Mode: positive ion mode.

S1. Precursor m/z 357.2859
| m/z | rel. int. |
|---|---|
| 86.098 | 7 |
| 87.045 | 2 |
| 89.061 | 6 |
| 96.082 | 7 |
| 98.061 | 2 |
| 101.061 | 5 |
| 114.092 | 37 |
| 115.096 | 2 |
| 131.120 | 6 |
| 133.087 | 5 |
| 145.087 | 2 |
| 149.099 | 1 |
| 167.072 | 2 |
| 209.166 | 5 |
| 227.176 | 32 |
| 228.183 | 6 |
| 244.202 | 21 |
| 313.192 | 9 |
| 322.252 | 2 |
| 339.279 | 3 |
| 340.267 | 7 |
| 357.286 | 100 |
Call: Best ion formula, uncertain: C18H37N4O3+. A better scan would help confirm this. RT 72 s.
Annotated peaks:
87.045: C4H7O2+
114.092: C6H12NO+
145.087: C7H13O3+
209.166: C12H21N2O+
227.176: C12H23N2O2+
244.202: C12H26N3O2+
357.286: precursor

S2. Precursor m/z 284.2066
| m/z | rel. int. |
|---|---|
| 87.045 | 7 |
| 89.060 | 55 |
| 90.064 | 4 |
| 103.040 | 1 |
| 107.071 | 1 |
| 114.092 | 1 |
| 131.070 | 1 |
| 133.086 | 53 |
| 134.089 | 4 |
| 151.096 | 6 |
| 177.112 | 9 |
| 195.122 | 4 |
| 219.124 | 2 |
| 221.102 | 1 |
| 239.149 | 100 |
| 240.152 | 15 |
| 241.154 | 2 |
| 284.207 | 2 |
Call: Tentatively 3,6,9,12,15-Pentaoxaheptadecan-1-ol, CCOCCOCCOCCOCCOCCO (C12H26O6, [M+NH4]+). Class: Organooxygen compounds. RT 67 s.
Possible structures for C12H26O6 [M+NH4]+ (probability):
3,6,9,12,15-Pentaoxaheptadecan-1-ol, CCOCCOCCOCCOCCOCCO, p=0.55
not listed, p=0.45
Annotated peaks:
87.045: C4H7O2+
89.060: C4H9O2+
151.096: C6H15O4+
239.149: C10H23O6+
284.207: precursor

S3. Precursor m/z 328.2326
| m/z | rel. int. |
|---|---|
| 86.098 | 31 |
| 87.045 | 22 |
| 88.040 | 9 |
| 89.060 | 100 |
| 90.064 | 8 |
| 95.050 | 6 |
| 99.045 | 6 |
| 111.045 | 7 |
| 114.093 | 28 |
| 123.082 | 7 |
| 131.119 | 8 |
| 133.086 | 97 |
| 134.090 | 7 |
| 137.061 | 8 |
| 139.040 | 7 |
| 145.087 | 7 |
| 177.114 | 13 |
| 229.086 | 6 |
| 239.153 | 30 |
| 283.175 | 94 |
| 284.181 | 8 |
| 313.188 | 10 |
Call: Best ion formula, uncertain: C14H34NO7+. A better scan would help confirm this. RT 71 s.
Annotated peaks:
87.045: C4H7O2+
89.060: C4H9O2+
95.050: C6H7O+
99.045: C5H7O2+
111.045: C6H7O2+
123.082: C8H11O+
137.061: C8H9O2+
139.040: C7H7O3+
283.175: C12H27O7+

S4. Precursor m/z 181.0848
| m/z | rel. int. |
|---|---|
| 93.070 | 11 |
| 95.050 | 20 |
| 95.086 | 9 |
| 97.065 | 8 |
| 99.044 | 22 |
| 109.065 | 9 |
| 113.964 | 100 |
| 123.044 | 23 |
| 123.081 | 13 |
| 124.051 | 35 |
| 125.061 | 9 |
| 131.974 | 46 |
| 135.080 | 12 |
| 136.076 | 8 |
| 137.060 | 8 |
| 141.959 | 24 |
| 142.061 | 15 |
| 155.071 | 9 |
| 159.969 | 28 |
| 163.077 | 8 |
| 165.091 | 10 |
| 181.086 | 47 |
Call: Best ion formula, uncertain: C10H13O3+. RT 69 s.

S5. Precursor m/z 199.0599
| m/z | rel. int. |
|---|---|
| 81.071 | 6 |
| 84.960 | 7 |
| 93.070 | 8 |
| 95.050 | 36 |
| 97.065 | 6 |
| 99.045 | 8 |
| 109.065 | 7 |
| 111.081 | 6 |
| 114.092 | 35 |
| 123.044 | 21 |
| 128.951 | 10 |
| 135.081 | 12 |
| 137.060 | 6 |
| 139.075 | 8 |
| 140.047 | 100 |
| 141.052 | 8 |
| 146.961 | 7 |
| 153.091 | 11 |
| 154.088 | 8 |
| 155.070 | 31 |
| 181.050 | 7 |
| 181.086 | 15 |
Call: Tentatively Syringic acid, COc1cc(C(=O)O)cc(OC)c1O or a related isomer (C9H10O5, [M+H]+). Class: Benzene and substituted derivatives. RT 67 s.
Possible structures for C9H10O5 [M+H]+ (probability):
Syringic acid, COc1cc(C(=O)O)cc(OC)c1O, p=0.32
3-Hydroxy-4,5-dimethoxybenzoic acid, COc1cc(C(=O)O)cc(O)c1OC, p=0.16
not listed, p=0.52
Annotated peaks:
81.071: C6H9+
93.070: C7H9+
95.050: C6H7O+
97.065: C6H9O+
99.045: C5H7O2+
109.065: C7H9O+
111.081: C7H11O+
123.044: C7H7O2+
137.060: C8H9O2+
140.047: C7H8O3+•
155.070: C8H11O3+
181.050: C9H9O4+

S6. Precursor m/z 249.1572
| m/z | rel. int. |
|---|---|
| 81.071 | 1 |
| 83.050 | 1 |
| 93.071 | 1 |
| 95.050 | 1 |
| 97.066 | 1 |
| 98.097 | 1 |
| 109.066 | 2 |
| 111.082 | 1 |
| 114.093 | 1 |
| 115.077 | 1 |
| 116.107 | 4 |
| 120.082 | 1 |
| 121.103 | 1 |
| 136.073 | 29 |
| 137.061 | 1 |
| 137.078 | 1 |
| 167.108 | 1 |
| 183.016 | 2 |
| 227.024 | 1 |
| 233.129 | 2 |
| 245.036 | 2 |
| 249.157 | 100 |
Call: Composition C12H22N2NaO2+; not identified further. A better scan would help confirm this. RT 68 s.
Annotated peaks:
98.097: C6H12N+
116.107: C6H14NO+
136.073: C6H11NNaO+
249.157: precursor

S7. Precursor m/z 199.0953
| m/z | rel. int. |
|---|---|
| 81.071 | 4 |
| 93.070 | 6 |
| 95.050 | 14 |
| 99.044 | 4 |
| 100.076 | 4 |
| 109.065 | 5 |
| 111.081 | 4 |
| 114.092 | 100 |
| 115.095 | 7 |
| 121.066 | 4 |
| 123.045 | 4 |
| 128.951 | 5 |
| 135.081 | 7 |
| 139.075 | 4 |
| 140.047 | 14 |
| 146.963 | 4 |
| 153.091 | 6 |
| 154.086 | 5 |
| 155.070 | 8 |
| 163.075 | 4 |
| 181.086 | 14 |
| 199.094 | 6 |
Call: C10H15O4+; most likely C10H14O4 as [M+H]+. No structure assigned. Some main peaks are unassigned, so the spectrum may be mixed. RT 70 s.

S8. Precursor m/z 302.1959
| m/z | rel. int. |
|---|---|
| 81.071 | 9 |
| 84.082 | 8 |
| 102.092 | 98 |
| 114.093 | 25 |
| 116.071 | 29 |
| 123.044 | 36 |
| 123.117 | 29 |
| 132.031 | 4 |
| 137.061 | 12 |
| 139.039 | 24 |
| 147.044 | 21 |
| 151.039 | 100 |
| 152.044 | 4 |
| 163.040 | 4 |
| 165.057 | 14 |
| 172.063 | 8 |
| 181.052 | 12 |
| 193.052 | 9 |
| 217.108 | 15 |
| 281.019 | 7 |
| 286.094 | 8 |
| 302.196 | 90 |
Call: Tentatively CC1(C)CC(OC(=O)CCC(=O)O)CC(C)(C)N1CCO (C15H27NO5, [M+H]+). RT 70 s.
Possible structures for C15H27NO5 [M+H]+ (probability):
CC1(C)CC(OC(=O)CCC(=O)O)CC(C)(C)N1CCO, p=0.67
not listed, p=0.33
Annotated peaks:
84.082: C5H10N+
102.092: C5H12NO+
116.071: C5H10NO2+
123.044: C7H7O2+
123.117: C9H15+
139.039: C7H7O3+
147.044: C9H7O2+
151.039: C8H7O3+
163.040: C9H7O3+
217.108: C10H17O5+
302.196: precursor

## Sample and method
Source given for the study: environmental samples
MS platform: Q Exactive
Preparation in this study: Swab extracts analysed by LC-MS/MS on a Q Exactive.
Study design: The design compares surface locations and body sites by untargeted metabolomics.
This injection: material: car surface swab
Project: MS Human habitat Group 3
MassIVE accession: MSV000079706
